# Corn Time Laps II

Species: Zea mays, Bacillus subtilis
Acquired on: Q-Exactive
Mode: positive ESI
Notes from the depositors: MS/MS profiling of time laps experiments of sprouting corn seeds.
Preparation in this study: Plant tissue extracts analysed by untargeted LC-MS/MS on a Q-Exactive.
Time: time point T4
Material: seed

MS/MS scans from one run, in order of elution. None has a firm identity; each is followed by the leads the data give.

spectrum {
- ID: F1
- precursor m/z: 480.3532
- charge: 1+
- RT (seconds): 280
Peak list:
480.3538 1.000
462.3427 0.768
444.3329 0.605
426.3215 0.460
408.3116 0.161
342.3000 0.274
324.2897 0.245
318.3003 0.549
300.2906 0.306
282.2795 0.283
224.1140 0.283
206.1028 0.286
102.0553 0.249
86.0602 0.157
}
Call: A weak lead: HexSPB 18:0;O3, C24H49NO8, [M+H]+.
Peak formulas, by exact mass: 480.3538 C24H50NO8+ precursor; 462.3427 C24H48NO7+ loss of H2O; 444.3329 C24H46NO6+ loss of 2 H2O; 426.3215 C24H44NO5+ loss of 3 H2O; 408.3116 C24H42NO4+ loss of H8O4; 342.3000 C20H40NO3+ loss of C4H10O5; 318.3003 C18H40NO3+ loss of C6H10O5; 300.2906 C18H38NO2+ loss of C6H12O6; 282.2795 C18H36NO+ loss of C6H14O7; 224.1140 C8H18NO6+; 206.1028 C8H16NO5+; 102.0553 C4H8NO2+; 86.0602 C4H8NO+

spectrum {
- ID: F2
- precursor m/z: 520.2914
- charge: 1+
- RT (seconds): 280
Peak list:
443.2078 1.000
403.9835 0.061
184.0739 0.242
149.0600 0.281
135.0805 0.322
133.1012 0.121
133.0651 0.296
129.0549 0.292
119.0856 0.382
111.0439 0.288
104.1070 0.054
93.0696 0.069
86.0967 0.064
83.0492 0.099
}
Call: Likely formula C28H38O8 ([M+NH4]+, ion C28H42NO8+).
Peak formulas, by exact mass: 443.2078 C25H31O7+ loss of C3H11NO; 184.0739 C9H12O4+•; 149.0600 C9H9O2+; 135.0805 C9H11O+; 133.1012 C10H13+; 133.0651 C9H9O+; 129.0549 C6H9O3+; 119.0856 C9H11+; 111.0439 C6H7O2+; 93.0696 C7H9+; 83.0492 C5H7O+

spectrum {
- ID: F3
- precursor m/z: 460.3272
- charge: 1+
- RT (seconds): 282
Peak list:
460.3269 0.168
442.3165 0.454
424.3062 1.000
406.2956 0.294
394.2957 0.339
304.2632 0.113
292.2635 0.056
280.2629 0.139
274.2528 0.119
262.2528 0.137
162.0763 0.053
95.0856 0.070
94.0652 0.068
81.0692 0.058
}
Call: Likely formula C24H45NO7 ([M+H]+, ion C24H46NO7+).
Peak formulas, by exact mass: 460.3269 C24H46NO7+ precursor; 442.3165 C24H44NO6+ loss of H2O; 424.3062 C24H42NO5+ loss of 2 H2O; 406.2956 C24H40NO4+ loss of 3 H2O; 394.2957 C23H40NO4+ loss of CH6O3; 292.2635 C19H34NO+ loss of C5H12O6; 280.2629 C18H34NO+ loss of C6H12O6; 262.2528 C18H32N+ loss of C6H14O7; 162.0763 C6H12NO4+; 95.0856 C7H11+; 94.0652 C6H8N+; 81.0692 C6H9+

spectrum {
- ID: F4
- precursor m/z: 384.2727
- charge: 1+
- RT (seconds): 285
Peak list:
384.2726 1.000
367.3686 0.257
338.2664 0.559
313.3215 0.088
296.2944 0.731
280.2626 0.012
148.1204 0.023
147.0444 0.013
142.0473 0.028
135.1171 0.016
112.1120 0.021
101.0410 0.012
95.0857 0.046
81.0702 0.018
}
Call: Losses from the precursor: CH2O2 to 338.2664. By mass alone: 95.0857 C7H11+. No confident formula. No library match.

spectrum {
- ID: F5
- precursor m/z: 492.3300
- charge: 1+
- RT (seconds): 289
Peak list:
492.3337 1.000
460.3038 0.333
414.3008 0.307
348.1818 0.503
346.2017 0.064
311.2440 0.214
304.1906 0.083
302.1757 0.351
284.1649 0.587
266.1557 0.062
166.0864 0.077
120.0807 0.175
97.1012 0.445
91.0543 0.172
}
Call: Ion formula probably C28H46NO6+.
Peak formulas, by exact mass: 492.3337 C28H46NO6+ precursor; 460.3038 C27H42NO5+ loss of CH4O; 414.3008 C26H40NO3+ loss of C2H6O3; 348.1818 C19H26NO5+ loss of C9H20O; 346.2017 C20H28NO4+ loss of C8H18O2; 304.1906 C18H26NO3+ loss of C10H20O3; 302.1757 C18H24NO3+ loss of C10H22O3; 166.0864 C9H12NO2+; 120.0807 C8H10N+; 97.1012 C7H13+; 91.0543 C7H7+

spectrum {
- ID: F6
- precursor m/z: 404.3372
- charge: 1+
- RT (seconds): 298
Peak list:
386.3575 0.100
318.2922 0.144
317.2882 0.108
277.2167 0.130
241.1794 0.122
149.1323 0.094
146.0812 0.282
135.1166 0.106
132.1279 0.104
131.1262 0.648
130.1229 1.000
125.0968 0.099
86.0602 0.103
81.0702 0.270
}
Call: Ion formula probably C22H46NO5+.
Peak formulas, by exact mass: 149.1323 C11H17+; 146.0812 C6H12NO3+; 135.1166 C10H15+; 130.1229 C7H16NO+; 125.0968 C8H13O+; 86.0602 C4H8NO+; 81.0702 C6H9+

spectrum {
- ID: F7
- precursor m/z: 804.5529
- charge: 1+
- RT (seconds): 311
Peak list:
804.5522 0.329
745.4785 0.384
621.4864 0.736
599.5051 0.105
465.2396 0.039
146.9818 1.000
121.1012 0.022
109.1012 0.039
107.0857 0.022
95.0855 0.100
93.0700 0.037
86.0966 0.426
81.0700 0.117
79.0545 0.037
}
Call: A weak lead: PC 36:4, C44H80NO8P, [M+Na]+.
Peak formulas, by exact mass: 804.5522 C44H80NNaO8P+ precursor; 745.4785 C41H71NaO8P+ loss of C3H9N; 599.5051 C39H67O4+; 146.9818 C2H5NaO4P+; 95.0855 C7H11+; 86.0966 C5H12N+; 81.0700 C6H9+

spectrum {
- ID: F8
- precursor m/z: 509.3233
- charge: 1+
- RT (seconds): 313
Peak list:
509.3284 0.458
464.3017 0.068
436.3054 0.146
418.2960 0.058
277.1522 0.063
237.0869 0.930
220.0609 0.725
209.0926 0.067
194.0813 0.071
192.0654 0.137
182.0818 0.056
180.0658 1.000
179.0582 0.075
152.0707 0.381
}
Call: Candidate ion formulas, none certain: C27H45N2O7+, score 0.17. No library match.

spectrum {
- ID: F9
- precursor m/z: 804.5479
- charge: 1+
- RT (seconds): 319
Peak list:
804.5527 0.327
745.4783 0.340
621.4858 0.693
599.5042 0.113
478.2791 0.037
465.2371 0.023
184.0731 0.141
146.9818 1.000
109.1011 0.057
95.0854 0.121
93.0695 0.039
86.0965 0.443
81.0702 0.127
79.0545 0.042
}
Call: A weak lead: PC 36:4, C44H80NO8P, [M+Na]+.
Peak formulas, by exact mass: 804.5527 C44H80NNaO8P+ precursor; 745.4783 C41H71NaO8P+ loss of C3H9N; 146.9818 C2H5NaO4P+; 109.1011 C8H13+; 95.0854 C7H11+; 86.0965 C5H12N+; 81.0702 C6H9+; 79.0545 C6H7+

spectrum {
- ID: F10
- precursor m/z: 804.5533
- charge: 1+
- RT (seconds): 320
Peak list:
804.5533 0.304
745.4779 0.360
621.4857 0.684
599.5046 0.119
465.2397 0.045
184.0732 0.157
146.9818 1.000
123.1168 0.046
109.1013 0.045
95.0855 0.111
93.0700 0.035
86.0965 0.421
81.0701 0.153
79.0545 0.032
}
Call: A weak lead: PC 36:4, C44H80NO8P, [M+Na]+.
Peak formulas, by exact mass: 804.5533 C44H80NNaO8P+ precursor; 745.4779 C41H71NaO8P+ loss of C3H9N; 146.9818 C2H5NaO4P+; 123.1168 C9H15+; 109.1013 C8H13+; 95.0855 C7H11+; 86.0965 C5H12N+; 81.0701 C6H9+

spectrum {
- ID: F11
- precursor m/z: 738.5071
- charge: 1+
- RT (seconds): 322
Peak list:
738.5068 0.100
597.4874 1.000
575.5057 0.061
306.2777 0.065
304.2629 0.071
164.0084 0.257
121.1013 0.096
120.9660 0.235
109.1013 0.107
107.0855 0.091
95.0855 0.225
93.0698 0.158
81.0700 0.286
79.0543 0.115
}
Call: Likely the lipid PE 34:2 (C39H74NO8P, [M+Na]+). This ion alone may not settle the call.
Peak formulas, by exact mass: 738.5068 C39H74NNaO8P+ precursor; 575.5057 C37H67O4+ loss of C2H7NNaO4P; 164.0084 C2H8NNaO4P+; 121.1013 C9H13+; 109.1013 C8H13+; 107.0855 C8H11+; 95.0855 C7H11+; 93.0698 C7H9+; 81.0700 C6H9+; 79.0543 C6H7+

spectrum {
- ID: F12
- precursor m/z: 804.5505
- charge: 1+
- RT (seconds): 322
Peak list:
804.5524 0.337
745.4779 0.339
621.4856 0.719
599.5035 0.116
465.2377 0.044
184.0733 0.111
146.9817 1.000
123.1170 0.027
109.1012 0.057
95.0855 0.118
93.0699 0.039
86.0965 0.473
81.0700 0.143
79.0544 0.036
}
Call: A weak lead: PC 36:4, C44H80NO8P, [M+Na]+.
Peak formulas, by exact mass: 804.5524 C44H80NNaO8P+ precursor; 745.4779 C41H71NaO8P+ loss of C3H9N; 146.9817 C2H5NaO4P+; 109.1012 C8H13+; 95.0855 C7H11+; 86.0965 C5H12N+; 81.0700 C6H9+

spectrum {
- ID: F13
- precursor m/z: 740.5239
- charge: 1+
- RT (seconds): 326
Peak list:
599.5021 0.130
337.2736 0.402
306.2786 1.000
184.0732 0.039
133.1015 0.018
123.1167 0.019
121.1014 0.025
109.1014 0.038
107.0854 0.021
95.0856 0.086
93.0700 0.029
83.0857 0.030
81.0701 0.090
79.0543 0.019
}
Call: [M+H]+ of C41H74NO8P; a weak lead is LNAPE 18:2/N-18:2, CCCCCC=CCC=CCCCCCCCC(=O)NCCOP(=O)(O)OCC(O)COC(=O)CCCCCCCC=CCC=CCCCCC or something close to it. Likely class: Glycerophospholipids.
Chance of each structure for C41H74NO8P [M+H]+: LNAPE 18:2/N-18:2, CCCCCC=CCC=CCCCCCCCC(=O)NCCOP(=O)(O)OCC(O)COC(=O)CCCCCCCC=CCC=CCCCCC, p=55%; not listed, p=45%
Peak formulas, by exact mass: 599.5021 C39H67O4+ loss of C2H8NO4P; 337.2736 C21H37O3+; 306.2786 C20H36NO+; 95.0856 C7H11+; 81.0701 C6H9+

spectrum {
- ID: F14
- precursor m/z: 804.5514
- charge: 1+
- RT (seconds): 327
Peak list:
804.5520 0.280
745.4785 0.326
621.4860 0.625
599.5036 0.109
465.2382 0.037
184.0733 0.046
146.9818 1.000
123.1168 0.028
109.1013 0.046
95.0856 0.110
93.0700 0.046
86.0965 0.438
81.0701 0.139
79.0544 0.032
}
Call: A weak lead: PC 36:4, C44H80NO8P, [M+Na]+.
Peak formulas, by exact mass: 804.5520 C44H80NNaO8P+ precursor; 745.4785 C41H71NaO8P+ loss of C3H9N; 146.9818 C2H5NaO4P+; 109.1013 C8H13+; 95.0856 C7H11+; 93.0700 C7H9+; 86.0965 C5H12N+; 81.0701 C6H9+

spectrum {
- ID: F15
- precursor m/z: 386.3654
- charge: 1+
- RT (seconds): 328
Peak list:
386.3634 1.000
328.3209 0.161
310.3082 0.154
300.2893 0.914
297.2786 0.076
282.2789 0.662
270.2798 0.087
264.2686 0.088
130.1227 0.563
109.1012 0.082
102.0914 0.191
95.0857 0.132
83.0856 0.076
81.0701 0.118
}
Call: Likely formula C23H47NO3 ([M+H]+, ion C23H48NO3+).
Peak formulas, by exact mass: 386.3634 C23H48NO3+ precursor; 328.3209 C20H42NO2+ loss of C3H6O; 300.2893 C18H38NO2+ loss of C5H10O; 297.2786 C19H37O2+ loss of C4H11NO; 282.2789 C18H36NO+ loss of C5H12O2; 270.2798 C17H36NO+ loss of C6H12O2; 130.1227 C7H16NO+; 109.1012 C8H13+; 102.0914 C5H12NO+; 95.0857 C7H11+; 83.0856 C6H11+; 81.0701 C6H9+
